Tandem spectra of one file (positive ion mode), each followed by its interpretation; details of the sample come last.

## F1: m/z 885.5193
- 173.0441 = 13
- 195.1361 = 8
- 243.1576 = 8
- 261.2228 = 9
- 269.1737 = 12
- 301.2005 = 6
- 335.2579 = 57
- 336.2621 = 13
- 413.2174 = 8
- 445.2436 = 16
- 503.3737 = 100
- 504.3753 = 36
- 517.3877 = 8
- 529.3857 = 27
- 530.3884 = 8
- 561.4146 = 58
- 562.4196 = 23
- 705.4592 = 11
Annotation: Mass differences fit C12H20O10 to 561.4146. No formula scored well. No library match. Elutes at 6.6 min.

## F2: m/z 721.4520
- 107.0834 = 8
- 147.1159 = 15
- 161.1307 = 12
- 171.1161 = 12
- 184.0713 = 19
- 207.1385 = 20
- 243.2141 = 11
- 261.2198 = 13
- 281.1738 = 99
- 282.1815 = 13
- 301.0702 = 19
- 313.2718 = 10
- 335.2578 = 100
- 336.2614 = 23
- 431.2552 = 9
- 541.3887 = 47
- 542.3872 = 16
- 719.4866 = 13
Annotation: Mass differences fit C6H12O6 to 541.3887. Fragments with one fitting formula: 171.1161 C13H15+, 147.1159 C11H15+. No formula scored well. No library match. Elutes at 6.7 min.

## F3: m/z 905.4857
- 107.0876 = 3
- 239.0931 = 2
- 313.2716 = 2
- 335.2635 = 2
- 355.0672 = 2 [C15H15O10+]
- 359.0307 = 2
- 429.0839 = 2 [C12H22NaO15+]
- 431.2591 = 6
- 432.2565 = 2
- 433.2445 = 2 [C21H37O9+]
- 542.3931 = 2 [C32H55NaO5+•]
- 627.2585 = 12 [C28H44NaO14+]
- 628.2593 = 3
- 681.3444 = 9
- 682.3511 = 4 [C33H55NaO13+•]
- 743.4332 = 2 [C40H64NaO11+]
- 903.5058 = 7
- 905.4860 = 100 [C46H74NaO16+ precursor]
Annotation: C46H74NaO16+; most likely C46H74O16 as [M+Na]+. No structure assigned. Another ion of the same compound would help confirm this. Elutes at 6.7 min.

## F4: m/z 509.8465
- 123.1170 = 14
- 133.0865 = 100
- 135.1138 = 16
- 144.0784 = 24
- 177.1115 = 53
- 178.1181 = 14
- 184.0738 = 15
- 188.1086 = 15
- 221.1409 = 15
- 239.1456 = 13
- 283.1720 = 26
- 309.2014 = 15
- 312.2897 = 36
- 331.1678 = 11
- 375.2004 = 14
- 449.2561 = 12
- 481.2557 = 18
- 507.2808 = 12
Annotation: Fragments with one fitting formula: 133.0865 C6H13O3+, 123.1170 C9H15+. No formula scored well. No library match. Elutes at 6.3 min.

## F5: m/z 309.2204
- 105.0714 = 54
- 107.0858 = 35 [C8H11+]
- 119.0843 = 69
- 121.1002 = 55 [C9H13+]
- 131.0856 = 57 [C10H11+]
- 133.1011 = 34 [C10H13+]
- 142.0763 = 44
- 143.0847 = 32 [C11H11+]
- 145.1003 = 100 [C11H13+]
- 147.1185 = 30
- 155.0862 = 31 [C12H11+]
- 157.1013 = 70 [C12H13+]
- 159.1172 = 37 [C12H15+]
- 173.1308 = 38
- 183.1174 = 51 [C14H15+]
- 187.1465 = 37
- 197.1324 = 51 [C15H17+]
- 199.1484 = 32 [C15H19+]
Annotation: Ion formula probably C22H29O+. Elutes at 6.0 min.

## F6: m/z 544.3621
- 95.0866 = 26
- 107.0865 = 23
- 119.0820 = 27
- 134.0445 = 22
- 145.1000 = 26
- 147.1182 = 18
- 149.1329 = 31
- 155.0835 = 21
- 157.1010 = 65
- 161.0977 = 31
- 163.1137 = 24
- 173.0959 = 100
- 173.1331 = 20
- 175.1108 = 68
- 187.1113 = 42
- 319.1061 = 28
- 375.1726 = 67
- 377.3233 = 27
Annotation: Fragments with one fitting formula: 173.1331 C13H17+, 157.1010 C12H13+, 149.1329 C11H17+. No formula scored well. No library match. Elutes at 6.8 min.

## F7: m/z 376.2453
- 119.0855 = 4 [C9H11+]
- 121.1060 = 4
- 136.1149 = 10
- 143.0797 = 5
- 164.1066 = 6 [C10H14NO+]
- 171.1147 = 5
- 182.1176 = 6 [C10H16NO2+]
- 183.1153 = 4
- 194.1087 = 3 [C15H14+•]
- 200.1247 = 5 [C8H19NNaO3+]
- 201.1269 = 4 [C14H17O+]
- 204.1013 = 14 [C12H14NO2+]
- 225.1683 = 4
- 261.1652 = 4
- 264.1205 = 25 [C12H19NNaO4+]
- 316.2255 = 18 [C18H31NNaO2+]
- 317.2263 = 11
- 376.2442 = 100 [C20H35NNaO4+ precursor]
Annotation: Ion formula probably C20H35NNaO4+. Elutes at 6.8 min.

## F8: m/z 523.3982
- 105.0700 = 6 [C8H9+]
- 109.1029 = 10
- 131.0841 = 6
- 133.0652 = 7 [C9H9O+]
- 147.0817 = 10
- 147.1164 = 12 [C11H15+]
- 157.0994 = 8
- 175.1120 = 18 [C12H15O+]
- 193.1234 = 72
- 194.1265 = 6
- 211.1308 = 10
- 239.2375 = 8 [C16H31O+]
- 257.2527 = 6
- 267.1593 = 100 [C15H23O4+]
- 268.1590 = 12
- 313.2740 = 89 [C19H37O3+]
- 314.2751 = 16
- 505.3885 = 16 [C31H53O5+]
Annotation: Ion formula probably C31H55O6+. Elutes at 6.6 min.

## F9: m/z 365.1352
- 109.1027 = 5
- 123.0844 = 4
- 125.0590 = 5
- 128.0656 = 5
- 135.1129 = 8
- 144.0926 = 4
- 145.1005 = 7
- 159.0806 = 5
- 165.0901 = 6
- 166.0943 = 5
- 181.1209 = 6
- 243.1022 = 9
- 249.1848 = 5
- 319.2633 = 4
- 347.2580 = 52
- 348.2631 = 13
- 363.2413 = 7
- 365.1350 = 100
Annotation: Ion formula probably C20H22NaO5+. Elutes at 6.2 min.

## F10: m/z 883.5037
- 105.0678 = 6
- 121.1001 = 5 [C9H13+]
- 147.1176 = 17 [C11H15+]
- 161.1330 = 10 [C12H17+]
- 171.1167 = 20 [C13H15+]
- 189.1289 = 12
- 207.1381 = 40 [C13H19O2+]
- 261.2206 = 15 [C18H29O+]
- 279.1628 = 5
- 281.1745 = 93 [C16H25O4+]
- 282.1769 = 19
- 313.2712 = 5
- 335.2584 = 90 [C21H35O3+]
- 336.2619 = 17
- 431.2532 = 6
- 541.3881 = 100 [C34H53O5+]
- 542.3911 = 35
- 543.3906 = 5
Annotation: C46H75O16+; most likely C46H74O16 as [M+H]+. No structure assigned. Elutes at 6.7 min.

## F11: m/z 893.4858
- 239.0935 = 1
- 267.1614 = 2
- 269.1794 = 2
- 270.1759 = 1
- 299.0640 = 1
- 335.2547 = 2 [C19H36NaO3+]
- 347.0891 = 2
- 405.1382 = 2
- 530.3870 = 1
- 615.2620 = 8
- 616.2639 = 4
- 681.3455 = 5
- 682.3599 = 2
- 731.4327 = 2 [C39H64NaO11+]
- 889.5106 = 2
- 890.5167 = 1
- 891.5007 = 1
- 893.4864 = 100 [C45H74NaO16+ precursor]
Annotation: Ion formula probably C45H74NaO16+. A better scan would help confirm this. Elutes at 6.7 min.

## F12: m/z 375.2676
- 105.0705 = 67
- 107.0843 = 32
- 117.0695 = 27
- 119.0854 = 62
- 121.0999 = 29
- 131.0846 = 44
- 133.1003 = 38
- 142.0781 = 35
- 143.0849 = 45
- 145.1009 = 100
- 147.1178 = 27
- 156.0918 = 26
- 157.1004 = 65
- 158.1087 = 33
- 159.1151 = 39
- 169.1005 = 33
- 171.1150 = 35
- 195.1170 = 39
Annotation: Tentative formulas, best first: C27H35O+, score 0.77. If C27H35O+: fragments: 195.1170 C15H15+, 169.1005 C13H13+, 157.1004 C12H13+, 145.1009 C11H13+, 143.0849 C11H11+, 133.1003 C10H13+, 131.0846 C10H11+, 119.0854 C9H11+, 117.0695 C9H9+, 105.0705 C8H9+. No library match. Elutes at 6.9 min.

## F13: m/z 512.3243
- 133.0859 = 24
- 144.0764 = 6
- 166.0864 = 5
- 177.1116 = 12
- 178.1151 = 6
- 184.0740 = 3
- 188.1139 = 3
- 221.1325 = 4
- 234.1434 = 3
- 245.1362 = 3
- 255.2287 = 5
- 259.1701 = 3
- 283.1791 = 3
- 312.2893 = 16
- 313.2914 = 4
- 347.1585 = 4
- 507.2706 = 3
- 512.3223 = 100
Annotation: Fragments with one fitting formula: 144.0764 C5H10N3O2+, 133.0859 C6H13O3+. No formula scored well. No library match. Elutes at 6.3 min.

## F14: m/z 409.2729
- 105.0689 = 67 [C8H9+]
- 119.0846 = 66 [C9H11+]
- 123.0794 = 43 [C8H11O+]
- 131.0841 = 45
- 133.1011 = 53 [C10H13+]
- 137.0948 = 45
- 143.0852 = 39 [C11H11+]
- 145.1010 = 100 [C11H13+]
- 147.0785 = 64
- 147.1165 = 62 [C11H15+]
- 151.0748 = 90 [C9H11O2+]
- 157.1001 = 55 [C12H13+]
- 165.0896 = 76
- 169.0982 = 43
- 173.1319 = 42 [C13H17+]
- 183.1188 = 47
- 203.1415 = 56
- 209.1329 = 41 [C16H17+]
Annotation: Ion formula probably C27H37O3+. A better scan would help confirm this. Elutes at 6.6 min.

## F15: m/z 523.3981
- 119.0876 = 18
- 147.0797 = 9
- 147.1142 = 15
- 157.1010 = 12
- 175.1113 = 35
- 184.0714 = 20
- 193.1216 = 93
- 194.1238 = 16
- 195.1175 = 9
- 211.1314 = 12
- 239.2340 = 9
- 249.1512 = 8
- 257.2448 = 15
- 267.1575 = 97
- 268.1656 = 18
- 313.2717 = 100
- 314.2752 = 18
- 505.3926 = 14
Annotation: Fragments with one fitting formula: 157.1010 C12H13+. No formula scored well. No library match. Elutes at 6.2 min.

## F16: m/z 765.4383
- 184.0747 = 2
- 193.1233 = 1
- 267.1560 = 3 [C13H24NaO4+]
- 269.1357 = 4 [C12H22NaO5+]
- 335.2532 = 1
- 469.2060 = 2
- 487.2140 = 8 [C21H36NaO11+]
- 488.2161 = 1
- 497.3105 = 1 [C27H45O8+]
- 519.2925 = 14
- 520.2941 = 5
- 721.4140 = 2
- 722.4125 = 2
- 747.4333 = 5
- 748.4279 = 2
- 762.4117 = 1
- 763.4245 = 4
- 765.4391 = 100 [C39H66NaO13+ precursor]
Annotation: C39H66NaO13+; most likely C39H66O13 as [M+Na]+. No structure assigned. Elutes at 6.1 min.

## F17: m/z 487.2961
- 263.0470 = 47 [C13H12O4P+]
- 264.0528 = 8
- 319.1096 = 89 [C17H20O4P+]
- 320.1133 = 18
- 375.1714 = 100 [C21H28O4P+]
- 376.1745 = 17
- 431.2348 = 6 [C25H36O4P+]
Annotation: [M+H]+ of C29H43O4P; best candidate, uncertain: CC(C)(C)c1cc2c(c(C(C)(C)C)c1)OP(=O)(O)Oc1c(cc(C(C)(C)C)cc1C(C)(C)C)C2. Elutes at 6.8 min.
Structure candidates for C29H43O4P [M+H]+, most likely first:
  CC(C)(C)c1cc2c(c(C(C)(C)C)c1)OP(=O)(O)Oc1c(cc(C(C)(C)C)cc1C(C)(C)C)C2: 0.57
  something else: 0.43

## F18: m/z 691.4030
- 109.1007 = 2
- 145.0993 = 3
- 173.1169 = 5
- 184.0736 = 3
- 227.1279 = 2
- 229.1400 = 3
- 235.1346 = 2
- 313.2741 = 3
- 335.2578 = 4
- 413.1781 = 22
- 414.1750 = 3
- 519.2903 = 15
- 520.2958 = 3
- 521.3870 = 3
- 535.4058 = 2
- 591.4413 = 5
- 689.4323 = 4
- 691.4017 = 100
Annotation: Fragments with one fitting formula: 109.1007 C8H13+. No formula scored well. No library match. Elutes at 6.8 min.

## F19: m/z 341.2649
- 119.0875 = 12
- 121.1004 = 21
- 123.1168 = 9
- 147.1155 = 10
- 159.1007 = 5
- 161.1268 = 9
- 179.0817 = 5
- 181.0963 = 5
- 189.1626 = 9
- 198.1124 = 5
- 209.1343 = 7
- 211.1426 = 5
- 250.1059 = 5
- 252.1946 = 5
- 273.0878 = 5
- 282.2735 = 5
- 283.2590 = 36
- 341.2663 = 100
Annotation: Fragments with one fitting formula: 123.1168 C9H15+, 121.1004 C9H13+. No formula scored well. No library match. Elutes at 6.8 min.

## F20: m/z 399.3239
- 95.0854 = 42 [C7H11+]
- 107.0844 = 22
- 119.0853 = 33 [C9H11+]
- 121.1022 = 32
- 133.1012 = 30 [C10H13+]
- 135.1169 = 82 [C10H15+]
- 147.1175 = 56 [C11H15+]
- 149.1323 = 53 [C11H17+]
- 159.1162 = 30 [C12H15+]
- 161.1304 = 32
- 177.1260 = 31
- 189.1631 = 37 [C14H21+]
- 191.1421 = 18 [C13H19O+]
- 191.1788 = 100 [C14H23+]
- 195.1375 = 34 [C12H19O2+]
- 203.1802 = 26 [C15H23+]
- 209.1521 = 25
- 217.1952 = 30 [C16H25+]
Annotation: Ion formula probably C27H43O2+. A better scan would help confirm this. Elutes at 6.8 min.

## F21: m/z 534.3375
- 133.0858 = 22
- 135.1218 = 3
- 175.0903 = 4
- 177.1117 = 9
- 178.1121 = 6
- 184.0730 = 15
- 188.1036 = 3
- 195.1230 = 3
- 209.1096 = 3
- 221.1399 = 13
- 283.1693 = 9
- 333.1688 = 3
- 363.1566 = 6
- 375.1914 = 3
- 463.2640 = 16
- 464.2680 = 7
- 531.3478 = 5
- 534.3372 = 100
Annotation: Fragments with one fitting formula: 133.0858 C6H13O3+. No formula scored well. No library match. Elutes at 6.3 min.

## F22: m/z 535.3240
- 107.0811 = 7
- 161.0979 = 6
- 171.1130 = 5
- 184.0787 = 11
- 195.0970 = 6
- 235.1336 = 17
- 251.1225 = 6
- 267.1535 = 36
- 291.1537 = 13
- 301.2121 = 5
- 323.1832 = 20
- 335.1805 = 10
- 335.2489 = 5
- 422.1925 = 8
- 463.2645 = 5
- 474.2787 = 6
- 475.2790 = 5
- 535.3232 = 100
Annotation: Fragments with one fitting formula: 107.0811 C3H11N2O2+. No formula scored well. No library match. Elutes at 6.3 min.

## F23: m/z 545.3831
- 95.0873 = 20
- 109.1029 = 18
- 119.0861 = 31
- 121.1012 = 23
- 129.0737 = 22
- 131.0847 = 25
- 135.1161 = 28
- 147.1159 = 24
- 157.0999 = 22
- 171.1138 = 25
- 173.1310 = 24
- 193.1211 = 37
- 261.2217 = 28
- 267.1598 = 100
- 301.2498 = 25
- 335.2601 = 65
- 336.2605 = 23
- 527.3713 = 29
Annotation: Ion formula probably C33H53O6+. A better scan would help confirm this. Elutes at 6.1 min.

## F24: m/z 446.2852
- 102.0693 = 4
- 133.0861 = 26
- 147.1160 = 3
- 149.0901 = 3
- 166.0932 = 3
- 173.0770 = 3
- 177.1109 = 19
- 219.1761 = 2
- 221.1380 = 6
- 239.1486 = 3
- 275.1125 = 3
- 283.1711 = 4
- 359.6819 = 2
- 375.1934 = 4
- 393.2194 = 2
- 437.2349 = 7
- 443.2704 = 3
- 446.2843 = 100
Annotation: Fragments with one fitting formula: 147.1160 C11H15+, 133.0861 C6H13O3+. No formula scored well. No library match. Elutes at 6.3 min.

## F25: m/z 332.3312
- 231.1448 = 4
- 240.2688 = 100 [C16H34N+]
- 241.2737 = 10
- 332.3301 = 90 [C23H42N+ precursor]
Annotation: [M]+ of C23H42N; a weak lead is Benzyl-dimethyl-tetradecylammonium, CCCCCCCCCCCCCC[N+](C)(C)Cc1ccccc1 or something close to it. Class: Benzene and substituted derivatives. Elutes at 6.5 min.
Structure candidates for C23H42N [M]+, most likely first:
  Benzyl-dimethyl-tetradecylammonium, CCCCCCCCCCCCCC[N+](C)(C)Cc1ccccc1: 0.58
  benzyl-dodecyl-diethylazanium, CCCCCCCCCCCC[N+](CC)(CC)Cc1ccccc1: 0.04
  something else: 0.38

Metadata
Source: Acer (maple)
Instrument: maXis
Study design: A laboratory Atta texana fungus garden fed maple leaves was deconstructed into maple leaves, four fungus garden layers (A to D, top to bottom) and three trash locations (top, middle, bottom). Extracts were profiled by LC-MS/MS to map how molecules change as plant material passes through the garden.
Run details: extract: dichloromethane-methanol (2:1); method: C18 reversed phase LC, maXis Q-TOF, ESI positive; material: maple leaves
Project: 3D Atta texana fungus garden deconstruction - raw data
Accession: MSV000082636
